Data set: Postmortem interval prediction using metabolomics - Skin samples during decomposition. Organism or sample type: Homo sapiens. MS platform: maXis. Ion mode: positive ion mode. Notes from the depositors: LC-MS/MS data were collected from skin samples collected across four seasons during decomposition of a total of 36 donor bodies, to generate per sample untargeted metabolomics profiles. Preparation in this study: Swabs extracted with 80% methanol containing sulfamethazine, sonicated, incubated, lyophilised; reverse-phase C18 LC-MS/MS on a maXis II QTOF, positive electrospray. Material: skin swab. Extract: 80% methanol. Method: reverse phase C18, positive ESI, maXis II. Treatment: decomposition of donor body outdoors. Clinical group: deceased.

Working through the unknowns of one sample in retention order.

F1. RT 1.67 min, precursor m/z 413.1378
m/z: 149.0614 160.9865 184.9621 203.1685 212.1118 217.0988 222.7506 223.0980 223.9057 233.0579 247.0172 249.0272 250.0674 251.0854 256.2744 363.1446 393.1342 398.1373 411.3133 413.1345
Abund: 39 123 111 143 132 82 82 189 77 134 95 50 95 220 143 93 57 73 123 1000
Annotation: Mass differences fit HF to 393.1342, C6H10O5 to 251.0854. No formula scored well. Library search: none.

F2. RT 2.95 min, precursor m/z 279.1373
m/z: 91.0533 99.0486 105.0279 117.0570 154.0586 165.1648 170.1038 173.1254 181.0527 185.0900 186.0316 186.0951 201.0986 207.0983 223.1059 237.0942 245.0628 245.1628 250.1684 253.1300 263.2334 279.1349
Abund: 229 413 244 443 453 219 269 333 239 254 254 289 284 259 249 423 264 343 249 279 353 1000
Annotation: Fragments with one fitting formula: 165.1648 C12H21+. No formula scored well. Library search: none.

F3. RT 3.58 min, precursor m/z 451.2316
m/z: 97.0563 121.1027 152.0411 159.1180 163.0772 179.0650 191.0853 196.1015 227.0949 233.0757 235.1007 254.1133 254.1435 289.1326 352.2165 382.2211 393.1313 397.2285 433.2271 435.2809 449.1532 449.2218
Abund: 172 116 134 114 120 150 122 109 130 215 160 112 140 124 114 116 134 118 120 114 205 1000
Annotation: Ion formula probably C24H35O8+. Another ion of the same compound would help confirm this.

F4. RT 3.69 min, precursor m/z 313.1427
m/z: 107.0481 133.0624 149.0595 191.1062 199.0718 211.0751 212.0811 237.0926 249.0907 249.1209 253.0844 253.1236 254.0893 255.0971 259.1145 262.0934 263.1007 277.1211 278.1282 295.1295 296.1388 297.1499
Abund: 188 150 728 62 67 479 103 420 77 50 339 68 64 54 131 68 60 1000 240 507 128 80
assignment: [C7H7O+] - [C9H9O2+] [C12H15O2+] - [C14H11O2+] - [C16H13O2+] [C17H13O2+] - [C16H13O3+] [C17H17O2+] - - [C19H15O+] - - [C19H17O2+] - - - -
Annotation: Likely formula C19H20O4 ([M+H]+, ion C19H21O4+).

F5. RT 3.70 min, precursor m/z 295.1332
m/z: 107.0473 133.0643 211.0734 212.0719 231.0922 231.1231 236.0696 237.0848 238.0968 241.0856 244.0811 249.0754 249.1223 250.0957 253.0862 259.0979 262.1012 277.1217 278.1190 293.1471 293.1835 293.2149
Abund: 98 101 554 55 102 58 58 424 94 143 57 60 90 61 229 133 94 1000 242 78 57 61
assignment: - [C9H9O+] [C14H11O2+] - - - - - - [C15H13O3+] - - - - [C16H13O3+] - - [C19H17O2+] - - - -
Annotation: Likely formula C19H18O3 ([M+H]+, ion C19H19O3+).

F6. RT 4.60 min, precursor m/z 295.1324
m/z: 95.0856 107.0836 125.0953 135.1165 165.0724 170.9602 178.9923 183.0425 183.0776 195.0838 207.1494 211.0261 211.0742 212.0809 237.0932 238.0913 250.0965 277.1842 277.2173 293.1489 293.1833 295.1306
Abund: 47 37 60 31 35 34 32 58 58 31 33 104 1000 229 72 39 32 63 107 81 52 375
assignment: [C7H11+] - [C8H13O+] - - - - [C12H7O2+] - - - - [C14H11O2+] - [C16H13O2+] - - - - - - [C19H19O3+ precursor]
Annotation: Ion formula probably C19H19O3+.

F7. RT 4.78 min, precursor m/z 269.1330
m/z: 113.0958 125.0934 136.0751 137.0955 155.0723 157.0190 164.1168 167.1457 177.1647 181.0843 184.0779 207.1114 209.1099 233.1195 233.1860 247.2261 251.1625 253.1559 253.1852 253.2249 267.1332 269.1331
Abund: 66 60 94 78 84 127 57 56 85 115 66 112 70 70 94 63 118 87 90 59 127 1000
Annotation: The ion is C12H22NaO5+. Another ion of the same compound would help confirm this.

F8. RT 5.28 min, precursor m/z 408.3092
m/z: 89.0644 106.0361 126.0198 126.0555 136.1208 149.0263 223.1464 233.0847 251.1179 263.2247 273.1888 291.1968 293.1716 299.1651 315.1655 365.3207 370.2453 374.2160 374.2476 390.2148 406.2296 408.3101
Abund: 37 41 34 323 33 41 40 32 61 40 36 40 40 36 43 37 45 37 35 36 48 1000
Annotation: Ion formula probably C24H42NO4+.

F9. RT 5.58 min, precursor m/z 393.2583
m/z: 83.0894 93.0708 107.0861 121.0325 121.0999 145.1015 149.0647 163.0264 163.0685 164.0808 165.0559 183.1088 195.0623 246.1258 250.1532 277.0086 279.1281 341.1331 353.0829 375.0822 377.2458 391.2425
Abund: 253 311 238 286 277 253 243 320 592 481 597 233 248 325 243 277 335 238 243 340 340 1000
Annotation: Fragments with one fitting formula: 107.0861 C8H11+, 93.0708 C7H9+. No formula scored well. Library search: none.

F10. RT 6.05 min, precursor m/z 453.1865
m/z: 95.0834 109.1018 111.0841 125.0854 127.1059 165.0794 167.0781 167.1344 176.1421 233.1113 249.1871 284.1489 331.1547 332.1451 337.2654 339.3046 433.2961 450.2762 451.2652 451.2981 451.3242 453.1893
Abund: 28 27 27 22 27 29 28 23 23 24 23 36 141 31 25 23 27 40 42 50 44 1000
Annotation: Fragments with one fitting formula: 109.1018 C8H13+. No formula scored well. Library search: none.

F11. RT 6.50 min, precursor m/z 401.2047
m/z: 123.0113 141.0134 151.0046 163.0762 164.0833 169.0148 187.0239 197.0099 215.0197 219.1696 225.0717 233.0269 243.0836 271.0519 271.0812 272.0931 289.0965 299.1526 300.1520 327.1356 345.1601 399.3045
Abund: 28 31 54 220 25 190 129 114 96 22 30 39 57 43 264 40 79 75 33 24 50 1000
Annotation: Ion formula probably C22H29N2O5+. Another ion of the same compound would help confirm this. Much of the strong signal is not assigned to this ion.

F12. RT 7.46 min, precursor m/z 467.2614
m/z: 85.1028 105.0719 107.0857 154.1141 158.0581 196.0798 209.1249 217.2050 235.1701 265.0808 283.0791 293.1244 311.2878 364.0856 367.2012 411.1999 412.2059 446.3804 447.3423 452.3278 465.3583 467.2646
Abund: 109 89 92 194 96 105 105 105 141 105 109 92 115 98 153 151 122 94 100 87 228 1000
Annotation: Mass differences fit C4H8 to 411.1999. Fragments with one fitting formula: 85.1028 C6H13+. No formula scored well. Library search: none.

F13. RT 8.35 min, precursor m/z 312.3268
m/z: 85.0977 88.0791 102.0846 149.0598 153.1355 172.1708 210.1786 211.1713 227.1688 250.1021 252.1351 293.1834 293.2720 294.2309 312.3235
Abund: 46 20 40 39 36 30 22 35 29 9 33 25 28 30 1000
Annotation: Ion formula probably C20H42NO+. This spectrum alone may not be enough to confirm it.

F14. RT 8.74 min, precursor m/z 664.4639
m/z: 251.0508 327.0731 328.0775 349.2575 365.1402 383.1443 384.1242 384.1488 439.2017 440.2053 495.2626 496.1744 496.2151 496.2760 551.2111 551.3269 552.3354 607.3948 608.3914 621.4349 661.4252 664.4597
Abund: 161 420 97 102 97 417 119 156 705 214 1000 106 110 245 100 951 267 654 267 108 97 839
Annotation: Formula candidates: C34H66NO11+, score 0.08. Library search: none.
